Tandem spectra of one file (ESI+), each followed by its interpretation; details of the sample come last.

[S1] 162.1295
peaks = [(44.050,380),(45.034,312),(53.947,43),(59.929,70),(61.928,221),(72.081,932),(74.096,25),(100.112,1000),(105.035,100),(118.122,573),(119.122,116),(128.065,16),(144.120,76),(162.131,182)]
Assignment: By mass alone: 100.112 C6H14N+, 72.081 C4H10N+, 44.050 C2H6N+. Retention time: 5555 s.

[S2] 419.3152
peaks = [(43.055,56,"C3H7+"),(57.069,387,"C4H9+"),(71.085,1000,"C5H11+"),(85.101,217,"C6H13+"),(100.111,45),(145.099,50),(149.022,593,"C8H5O3+"),(150.024,47),(251.005,35),(280.815,29),(293.820,53),(326.028,35),(328.949,38),(369.932,45)]
Assignment: Ion formula probably C26H43O4+. This spectrum alone may not be enough to confirm it. Retention time: 5558 s.

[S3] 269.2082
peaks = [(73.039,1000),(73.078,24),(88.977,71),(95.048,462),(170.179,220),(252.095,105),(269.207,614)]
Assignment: No confident match or formula. Retention time: 5560 s.

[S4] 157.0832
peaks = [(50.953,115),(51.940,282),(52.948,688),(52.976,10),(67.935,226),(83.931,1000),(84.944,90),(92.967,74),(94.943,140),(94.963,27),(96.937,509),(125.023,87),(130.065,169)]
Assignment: Likely inorganic or metal-containing ion. Retention time: 5561 s.

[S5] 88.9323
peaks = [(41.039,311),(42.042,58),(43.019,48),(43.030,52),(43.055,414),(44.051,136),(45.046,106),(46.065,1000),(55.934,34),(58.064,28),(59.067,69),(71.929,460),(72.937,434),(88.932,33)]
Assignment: Reads as iron adduct ion (FeHO2+). Retention time: 5565 s.

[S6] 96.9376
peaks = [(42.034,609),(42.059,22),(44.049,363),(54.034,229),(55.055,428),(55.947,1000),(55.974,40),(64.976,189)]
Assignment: Likely inorganic or metal-containing ion. This scan alone may not settle the call. Retention time: 5587 s.

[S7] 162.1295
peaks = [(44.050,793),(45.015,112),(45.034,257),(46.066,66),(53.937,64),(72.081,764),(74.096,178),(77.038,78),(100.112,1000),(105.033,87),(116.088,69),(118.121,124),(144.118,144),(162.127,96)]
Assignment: Losses from the precursor: H2O to 144.118. By mass alone: 100.112 C6H14N+, 74.096 C4H12N+, 72.081 C4H10N+. Retention time: 5588 s.

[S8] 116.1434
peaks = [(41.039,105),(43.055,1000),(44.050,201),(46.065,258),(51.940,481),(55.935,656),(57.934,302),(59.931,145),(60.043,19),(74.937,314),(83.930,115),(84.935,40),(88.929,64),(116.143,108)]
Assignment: Ion C7H18N+, likely [M+H]+ of C7H17N; structure open. Some main peaks are unassigned, so the spectrum may be mixed. Retention time: 5593 s.

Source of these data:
Organism or sample type: Homo sapiens
Mass spectrometer: 6545 Q-TOF LC/MS
Dataset: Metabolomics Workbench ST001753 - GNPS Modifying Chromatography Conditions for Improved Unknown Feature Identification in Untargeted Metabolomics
Tags: GNPS
